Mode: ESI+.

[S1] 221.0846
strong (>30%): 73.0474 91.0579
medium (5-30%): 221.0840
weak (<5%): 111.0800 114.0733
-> Reads as metal adduct ion. A better scan would help confirm this. Eluted at 42 s.

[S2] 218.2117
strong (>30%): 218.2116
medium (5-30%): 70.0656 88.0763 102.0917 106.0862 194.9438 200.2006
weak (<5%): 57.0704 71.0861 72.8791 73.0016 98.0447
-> The ion is C12H28NO2+. Eluted at 134 s.
Assigned peaks: 57.0704 C4H9+; 70.0656 C4H8N+; 71.0861 C5H11+; 88.0763 C4H10NO+; 102.0917 C5H12NO+; 106.0862 C4H12NO2+; 200.2006 C12H26NO+ loss of H2O; 218.2116 precursor

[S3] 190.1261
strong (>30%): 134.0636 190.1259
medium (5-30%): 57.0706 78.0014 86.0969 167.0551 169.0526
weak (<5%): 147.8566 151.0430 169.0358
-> Ion C9H20NOS+, likely [M+H]+ of C9H19NOS; structure open. Eluted at 206 s.
Assigned peaks: 57.0706 C4H9+; 78.0014 CH4NOS+; 86.0969 C5H12N+; 134.0636 C5H12NOS+ loss of C4H8; 190.1259 precursor

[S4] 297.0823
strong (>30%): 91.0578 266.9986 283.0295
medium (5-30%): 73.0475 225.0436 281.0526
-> Likely iron adduct ion: FeC10H25O4S+. Eluted at 251 s.

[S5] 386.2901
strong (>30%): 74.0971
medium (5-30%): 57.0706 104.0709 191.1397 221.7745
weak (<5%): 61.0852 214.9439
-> Ion formula probably C21H40NO5+. Eluted at 312 s.
Assigned peaks: 57.0706 C4H9+; 74.0971 C4H12N+; 104.0709 C4H10NO2+

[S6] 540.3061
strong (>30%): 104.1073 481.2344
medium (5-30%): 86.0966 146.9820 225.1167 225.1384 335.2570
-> Ion C26H48NNaO7P+, likely [M+Na]+ of C26H48NO7P; structure open. Likely class: Glycerophospholipids. Eluted at 313 s.
Assigned peaks: 86.0966 C5H12N+; 104.1073 C5H14NO+; 146.9820 C2H5NaO4P+; 335.2570 C19H36NaO3+; 481.2344 C23H39NaO7P+ loss of C3H9N

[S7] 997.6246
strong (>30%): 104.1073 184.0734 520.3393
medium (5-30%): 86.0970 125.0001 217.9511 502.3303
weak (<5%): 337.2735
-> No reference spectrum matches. Formula: undetermined. Low-mass fragments fit 104.1073 C5H14NO+, 86.0970 C5H12N+. Eluted at 324 s.

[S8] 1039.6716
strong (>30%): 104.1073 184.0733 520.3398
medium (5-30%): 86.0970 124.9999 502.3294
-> Ion formula probably C52H101N2O14P2+. Likely class: Glycerophospholipids. Eluted at 326 s.
Assigned peaks: 86.0970 C5H12N+; 104.1073 C5H14NO+; 124.9999 C2H6O4P+; 184.0733 C5H15NO4P+; 502.3294 C26H49NO6P+

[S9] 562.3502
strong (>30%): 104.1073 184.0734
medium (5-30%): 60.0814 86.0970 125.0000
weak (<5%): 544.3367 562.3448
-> Probably PC 20:2, C28H52NO8P, as [M+H]+. Eluted at 328 s.
Assigned peaks: 60.0814 C3H10N+; 86.0970 C5H12N+; 104.1073 C5H14NO+; 125.0000 C2H6O4P+; 184.0734 C5H15NO4P+

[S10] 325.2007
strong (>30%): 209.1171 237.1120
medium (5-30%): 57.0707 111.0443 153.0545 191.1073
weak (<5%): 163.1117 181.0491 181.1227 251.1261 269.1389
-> Ion C18H29O5+, likely [M+H]+ of C18H28O5; structure open. Eluted at 331 s.
Assigned peaks: 57.0707 C4H9+; 111.0443 C6H7O2+; 153.0545 C8H9O3+; 181.0491 C9H9O4+; 181.1227 C11H17O2+; 191.1073 C12H15O2+; 209.1171 C12H17O3+; 237.1120 C13H17O4+ loss of C5H12O

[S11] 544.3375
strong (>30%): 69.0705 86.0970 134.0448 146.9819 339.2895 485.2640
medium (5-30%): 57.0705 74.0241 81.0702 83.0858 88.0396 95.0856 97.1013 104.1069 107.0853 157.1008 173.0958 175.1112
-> Probably LPC 18:1, C26H52NO7P, as [M+Na]+. Eluted at 335 s.
Assigned peaks: 57.0705 C4H9+; 69.0705 C5H9+; 74.0241 C2H4NO2+; 81.0702 C6H9+; 83.0858 C6H11+; 86.0970 C5H12N+; 88.0396 C3H6NO2+; 95.0856 C7H11+; 97.1013 C7H13+; 104.1069 C5H14NO+; 107.0853 C8H11+; 134.0448 C4H8NO4+; 146.9819 C2H5NaO4P+; 157.1008 C12H13+; 173.0958 C12H13O+; 339.2895 C21H39O3+; 485.2640 C23H43NaO7P+ loss of C3H9N

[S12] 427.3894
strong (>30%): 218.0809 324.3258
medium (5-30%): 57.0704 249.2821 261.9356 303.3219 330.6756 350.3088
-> Ion formula probably C25H51N2O3+. Eluted at 345 s.

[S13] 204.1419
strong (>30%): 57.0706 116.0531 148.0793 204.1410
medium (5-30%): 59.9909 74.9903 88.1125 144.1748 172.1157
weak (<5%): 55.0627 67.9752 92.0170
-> [M+H]+ of C10H21NOS; best candidate, uncertain: O-methyl N,N-dibutylcarbamothioate, CCCCN(CCCC)C(=S)OC. Likely class: Organonitrogen compounds. Eluted at 351 s.
Assigned peaks: 57.0706 C4H9+; 59.9909 CH2NS+; 74.9903 C2H3OS+; 88.1125 C5H14N+; 92.0170 C2H6NOS+; 116.0531 C5H10NS+ loss of C5H12O; 144.1748 C9H22N+ loss of COS; 148.0793 C6H14NOS+ loss of C4H8; 172.1157 C9H18NS+ loss of CH4O; 204.1410 precursor
Structure candidates for C10H21NOS [M+H]+, most likely first: O-methyl N,N-dibutylcarbamothioate, CCCCN(CCCC)C(=S)OC (0.69); something else (0.31)

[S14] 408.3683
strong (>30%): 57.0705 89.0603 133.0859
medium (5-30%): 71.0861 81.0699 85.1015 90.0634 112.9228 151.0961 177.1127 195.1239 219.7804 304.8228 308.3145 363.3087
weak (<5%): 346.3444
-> [M+NH4]+ of C22H46O5; a weak lead is 2-[2-[2-(2-tetradecoxyethoxy)ethoxy]ethoxy]ethanol, CCCCCCCCCCCCCCOCCOCCOCCOCCO or something close to it. Likely class: Organooxygen compounds. Eluted at 356 s.
Assigned peaks: 57.0705 C4H9+; 71.0861 C5H11+; 81.0699 C6H9+; 85.1015 C6H13+; 151.0961 C6H15O4+; 195.1239 C8H19O5+
Structure candidates for C22H46O5 [M+NH4]+, most likely first: 2-[2-[2-(2-tetradecoxyethoxy)ethoxy]ethoxy]ethanol, CCCCCCCCCCCCCCOCCOCCOCCOCCO (0.67); something else (0.33)

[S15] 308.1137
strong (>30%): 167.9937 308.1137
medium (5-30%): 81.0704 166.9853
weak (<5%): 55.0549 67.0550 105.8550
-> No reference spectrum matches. Candidate ion formulas, none certain: C15H18NO6+ 0.37; C16H22NOS2+ 0.35. Low-mass fragments fit 81.0704 C6H9+. Eluted at 368 s.

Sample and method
The study covers: Botrytis cinerea, Bacillus subtilis
MS platform: Q Exactive HF
Method: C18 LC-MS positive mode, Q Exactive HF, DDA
Data set: Botrytis-Bacillus - Interaction
Repository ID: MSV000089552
